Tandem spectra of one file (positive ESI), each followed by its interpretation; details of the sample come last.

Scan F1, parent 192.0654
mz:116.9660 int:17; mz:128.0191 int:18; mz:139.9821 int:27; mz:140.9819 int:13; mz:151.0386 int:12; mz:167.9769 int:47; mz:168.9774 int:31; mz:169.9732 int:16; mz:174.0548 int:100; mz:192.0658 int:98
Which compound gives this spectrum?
The ion is C10H10NO3+. tR 3.1 min.

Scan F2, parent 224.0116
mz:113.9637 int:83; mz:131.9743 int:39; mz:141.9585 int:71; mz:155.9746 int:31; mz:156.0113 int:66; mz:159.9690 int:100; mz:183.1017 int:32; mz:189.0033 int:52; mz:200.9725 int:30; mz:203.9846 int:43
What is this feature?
Likely iron adduct ion: FeC7H10N3O2+. tR 2.9 min.

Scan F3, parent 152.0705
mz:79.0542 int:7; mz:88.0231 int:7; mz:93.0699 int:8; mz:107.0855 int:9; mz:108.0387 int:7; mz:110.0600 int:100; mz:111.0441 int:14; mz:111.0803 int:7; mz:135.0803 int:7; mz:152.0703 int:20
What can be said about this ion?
Tentatively Acetaminophen, CC(=O)Nc1ccc(O)cc1 (C8H9NO2, [M+H]+). tR 3.0 min.
Assigned peaks: 79.0542 = C6H7+ loss of C2H3NO2; 93.0699 = C7H9+ loss of CHNO2; 110.0600 = C6H8NO+ loss of C2H2O; 111.0441 = C6H7O2+ loss of C2H3N; 152.0703 = precursor
Possible structures for C8H9NO2 [M+H]+ (probability): Acetaminophen, CC(=O)Nc1ccc(O)cc1, p=0.50; 3-Acetamidophenol, CC(=O)Nc1cccc(O)c1, p=0.13; N-(6-oxocyclohexa-1,4-dien-1-yl)acetamide, CC(=O)NC1=CCC=CC1=O, p=0.03; something else, p=0.34

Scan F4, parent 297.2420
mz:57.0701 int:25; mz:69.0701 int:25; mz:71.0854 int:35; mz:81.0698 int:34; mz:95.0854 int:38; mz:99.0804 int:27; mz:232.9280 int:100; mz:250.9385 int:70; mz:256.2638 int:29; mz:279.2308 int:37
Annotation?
The ion is C18H33O3+. tR 2.9 min.
Assigned peaks: 57.0701 = C4H9+; 69.0701 = C5H9+; 71.0854 = C5H11+; 81.0698 = C6H9+; 95.0854 = C7H11+; 99.0804 = C6H11O+; 279.2308 = C18H31O2+ loss of H2O

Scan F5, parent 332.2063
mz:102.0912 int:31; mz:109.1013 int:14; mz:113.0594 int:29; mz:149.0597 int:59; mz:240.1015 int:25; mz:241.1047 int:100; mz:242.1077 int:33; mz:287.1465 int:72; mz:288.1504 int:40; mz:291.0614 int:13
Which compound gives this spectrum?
Tentative composition C16H30NO6+. A better scan would help confirm this. tR 2.9 min.

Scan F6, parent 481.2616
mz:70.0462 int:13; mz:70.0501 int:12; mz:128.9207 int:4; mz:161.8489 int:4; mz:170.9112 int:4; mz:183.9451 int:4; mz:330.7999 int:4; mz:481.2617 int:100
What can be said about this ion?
The ion is C20H42NaO11+. Another ion of the same compound would help confirm this. tR 3.0 min.

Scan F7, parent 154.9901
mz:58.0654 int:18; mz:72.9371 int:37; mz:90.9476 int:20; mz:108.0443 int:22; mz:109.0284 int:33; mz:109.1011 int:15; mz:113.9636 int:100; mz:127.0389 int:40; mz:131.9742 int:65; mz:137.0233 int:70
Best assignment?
Likely iron adduct ion: FeC4H7N2O+. tR 3.1 min.

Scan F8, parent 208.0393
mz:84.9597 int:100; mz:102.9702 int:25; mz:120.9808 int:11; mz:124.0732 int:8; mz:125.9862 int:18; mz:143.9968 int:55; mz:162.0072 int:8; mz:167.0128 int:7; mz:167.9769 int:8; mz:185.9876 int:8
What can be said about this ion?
Likely calcium adduct ion: CaC7H10N3O2+. tR 3.0 min.

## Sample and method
Acquired on: Q Exactive
Method: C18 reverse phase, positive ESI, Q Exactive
Extract: ethyl acetate
Run type: standard
Study: Chemical and Genetic Fungal Diversity
Accession: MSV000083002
